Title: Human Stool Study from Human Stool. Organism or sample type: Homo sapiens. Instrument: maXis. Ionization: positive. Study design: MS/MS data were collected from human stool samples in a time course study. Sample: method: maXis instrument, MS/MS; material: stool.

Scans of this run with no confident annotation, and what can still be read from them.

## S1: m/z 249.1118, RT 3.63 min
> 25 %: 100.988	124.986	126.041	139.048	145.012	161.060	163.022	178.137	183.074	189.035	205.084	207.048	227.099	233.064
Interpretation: No annotation.

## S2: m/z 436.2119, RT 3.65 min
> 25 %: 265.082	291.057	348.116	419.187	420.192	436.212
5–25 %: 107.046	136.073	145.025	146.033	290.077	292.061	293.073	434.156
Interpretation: Losses from the precursor: NH3 to 419.187.

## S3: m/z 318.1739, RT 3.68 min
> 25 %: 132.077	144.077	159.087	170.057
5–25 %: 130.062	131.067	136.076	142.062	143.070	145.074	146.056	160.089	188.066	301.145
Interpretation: Formula candidates: C15H28NO4S+ (score 0.35, explains 90%).

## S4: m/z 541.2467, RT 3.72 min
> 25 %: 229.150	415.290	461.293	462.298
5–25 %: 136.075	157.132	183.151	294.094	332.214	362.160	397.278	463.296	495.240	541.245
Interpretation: Losses from the precursor: CH2O2 to 495.240, SO3 to 461.293.

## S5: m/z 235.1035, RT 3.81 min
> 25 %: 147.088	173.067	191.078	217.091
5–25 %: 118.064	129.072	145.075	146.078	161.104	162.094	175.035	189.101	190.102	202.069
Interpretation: Losses from the precursor: C2H2O3 to 161.104.

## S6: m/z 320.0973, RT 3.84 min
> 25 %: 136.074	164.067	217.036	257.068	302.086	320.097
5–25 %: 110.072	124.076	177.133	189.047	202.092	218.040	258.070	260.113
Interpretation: Losses from the precursor: H2O to 302.086.

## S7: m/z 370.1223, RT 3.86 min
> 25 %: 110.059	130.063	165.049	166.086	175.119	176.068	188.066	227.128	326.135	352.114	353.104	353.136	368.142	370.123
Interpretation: Losses from the precursor: H2O to 352.114, CO2 to 326.135.

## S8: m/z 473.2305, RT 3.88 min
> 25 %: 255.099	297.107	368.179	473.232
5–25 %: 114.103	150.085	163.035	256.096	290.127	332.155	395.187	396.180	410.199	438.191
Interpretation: Losses from the precursor: H2O + NH3 to 438.191, C6H6 to 395.187.

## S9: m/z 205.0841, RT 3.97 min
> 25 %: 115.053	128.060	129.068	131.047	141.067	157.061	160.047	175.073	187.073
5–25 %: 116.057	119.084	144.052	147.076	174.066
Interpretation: Losses from the precursor: H2O to 187.073, CH2O to 175.073, CH2O2 + H2O to 141.067, C3H2O3 to 119.084.

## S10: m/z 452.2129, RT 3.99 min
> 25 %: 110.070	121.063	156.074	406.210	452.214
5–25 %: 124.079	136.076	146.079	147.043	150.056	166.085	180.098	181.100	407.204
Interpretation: Tentative composition C23H31N3NaO5+. Another ion of the same compound would help confirm this. Confidence 0.69.
Annotated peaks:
  406.210: C22H29N3NaO3+ loss of CH2O2
  156.074: C4H11N3NaO2+
  150.056: C8H8NO2+
  136.076: C8H10NO+

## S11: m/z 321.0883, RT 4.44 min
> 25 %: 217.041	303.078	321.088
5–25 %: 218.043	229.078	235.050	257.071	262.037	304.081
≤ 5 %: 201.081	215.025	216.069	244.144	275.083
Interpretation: Likely metal adduct ion. Confidence 0.70.

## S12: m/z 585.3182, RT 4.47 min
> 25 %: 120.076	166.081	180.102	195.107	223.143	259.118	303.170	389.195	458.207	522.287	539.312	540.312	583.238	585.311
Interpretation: Losses from the precursor: CH2O2 to 539.312.

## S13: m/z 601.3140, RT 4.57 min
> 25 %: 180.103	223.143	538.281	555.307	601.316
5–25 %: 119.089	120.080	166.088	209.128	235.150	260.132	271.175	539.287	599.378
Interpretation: Formula candidates: C29H49N2O9S+ (score 0.11, explains 95%). Losses from the precursor: CH2O2 to 555.307.

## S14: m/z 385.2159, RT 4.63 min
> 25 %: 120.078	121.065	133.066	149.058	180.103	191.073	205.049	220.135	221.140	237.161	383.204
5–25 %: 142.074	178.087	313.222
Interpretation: Formula candidates: C19H33N2O4S+ (score 0.19, explains 100%).

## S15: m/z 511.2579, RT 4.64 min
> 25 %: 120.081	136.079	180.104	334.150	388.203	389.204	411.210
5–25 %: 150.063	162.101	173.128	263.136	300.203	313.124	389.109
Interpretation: Unassigned.

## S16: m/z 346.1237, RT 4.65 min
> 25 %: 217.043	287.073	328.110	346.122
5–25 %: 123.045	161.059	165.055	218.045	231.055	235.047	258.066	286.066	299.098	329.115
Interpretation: [M+H]+ of C17H16FN3O4; best candidate, uncertain: 3-oxociprofloxacin, O=C1CN(c2cc3c(cc2F)c(=O)c(C(=O)O)cn3C2CC2)CCN1. Class: Quinolines and derivatives. Confidence 0.68.
Annotated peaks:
  346.122: C17H17FN3O4+ (precursor)
  328.110: C17H15FN3O3+ loss of H2O
  287.073: C16H12FO4+ loss of CH5N3
Candidates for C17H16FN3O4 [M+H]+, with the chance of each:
  3-oxociprofloxacin, O=C1CN(c2cc3c(cc2F)c(=O)c(C(=O)O)cn3C2CC2)CCN1: 68%
  none of these: 32%

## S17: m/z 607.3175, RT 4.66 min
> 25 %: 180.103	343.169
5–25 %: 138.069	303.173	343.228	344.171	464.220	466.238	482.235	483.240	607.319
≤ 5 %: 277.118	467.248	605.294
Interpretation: Tentative composition C33H43N4O7+. This spectrum alone may not be enough to confirm it. Confidence 0.51.
Annotated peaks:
  607.319: C33H43N4O7+ (precursor)
  483.240: C28H35O7+ loss of C5H8N4
  482.235: C31H32NO4+ loss of C2H11N3O3
  343.228: C22H31O3+
  277.118: C14H17N2O4+
  180.103: C10H14NO2+

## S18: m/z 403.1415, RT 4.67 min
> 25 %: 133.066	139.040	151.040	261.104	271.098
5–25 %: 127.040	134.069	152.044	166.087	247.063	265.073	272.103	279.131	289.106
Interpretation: Losses from the precursor: C5H8O4 to 271.098.

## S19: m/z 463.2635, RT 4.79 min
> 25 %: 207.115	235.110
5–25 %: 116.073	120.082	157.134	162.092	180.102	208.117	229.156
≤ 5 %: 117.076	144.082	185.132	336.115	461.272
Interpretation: Formula candidates: C21H39N2O9+ (score 0.10, explains 83%).

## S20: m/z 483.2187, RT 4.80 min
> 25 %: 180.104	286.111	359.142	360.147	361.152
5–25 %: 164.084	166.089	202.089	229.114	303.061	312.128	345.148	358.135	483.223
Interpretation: No confident match or formula.

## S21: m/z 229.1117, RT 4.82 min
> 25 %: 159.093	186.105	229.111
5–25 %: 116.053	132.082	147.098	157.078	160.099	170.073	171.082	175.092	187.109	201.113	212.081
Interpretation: Losses from the precursor: HNCO to 186.105.

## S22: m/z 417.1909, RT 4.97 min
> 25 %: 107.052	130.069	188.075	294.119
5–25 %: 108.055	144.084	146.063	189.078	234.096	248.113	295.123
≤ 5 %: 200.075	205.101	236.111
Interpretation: No annotation.

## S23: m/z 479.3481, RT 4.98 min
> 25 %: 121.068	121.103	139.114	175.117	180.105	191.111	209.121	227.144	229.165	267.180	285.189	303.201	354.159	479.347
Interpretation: By mass alone: 121.103 C9H13+.

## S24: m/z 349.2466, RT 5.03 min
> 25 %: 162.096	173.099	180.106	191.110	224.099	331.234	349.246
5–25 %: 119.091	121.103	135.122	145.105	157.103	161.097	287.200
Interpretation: Losses from the precursor: H2O to 331.234. By mass alone: 121.103 C9H13+.

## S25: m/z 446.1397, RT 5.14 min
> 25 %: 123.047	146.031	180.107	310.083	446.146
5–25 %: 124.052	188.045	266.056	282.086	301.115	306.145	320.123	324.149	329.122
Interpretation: Formula candidates: C21H24N3O6S+ (score 0.16, explains 96%).

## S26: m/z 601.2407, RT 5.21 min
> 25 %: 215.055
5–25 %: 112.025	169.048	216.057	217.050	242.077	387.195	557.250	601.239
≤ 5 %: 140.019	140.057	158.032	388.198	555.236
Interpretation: Formula candidates: C30H37N2O11+ (score 0.22, explains 97%). Losses from the precursor: CO2 to 557.250.

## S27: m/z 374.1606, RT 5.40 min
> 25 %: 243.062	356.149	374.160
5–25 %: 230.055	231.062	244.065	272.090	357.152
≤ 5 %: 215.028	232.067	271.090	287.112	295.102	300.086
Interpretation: Tentative composition C20H24NO6+. Confidence 0.59.
Annotated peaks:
  374.160: C20H24NO6+ (precursor)
  356.149: C20H22NO5+ loss of H2O
  272.090: C15H14NO4+ loss of C5H10O2

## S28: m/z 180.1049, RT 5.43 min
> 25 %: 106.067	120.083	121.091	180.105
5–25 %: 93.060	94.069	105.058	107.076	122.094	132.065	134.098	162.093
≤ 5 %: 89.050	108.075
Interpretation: Losses from the precursor: H2O to 162.093, C2H4O2 to 120.083.

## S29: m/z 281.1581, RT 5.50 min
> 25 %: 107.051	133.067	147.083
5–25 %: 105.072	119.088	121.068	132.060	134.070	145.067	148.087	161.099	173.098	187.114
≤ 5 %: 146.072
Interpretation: Formula candidates: C16H25O2S+ (score 0.57, explains 93%). Assuming C16H25O2S+: assigned ions: 161.099 C8H17OS+, 147.083 C7H15OS+, 145.067 C7H13OS+, 133.067 C6H13OS+, 121.068 C5H13OS+, 119.088 C6H15S+, 107.051 C4H11OS+, 105.072 C5H13S+.
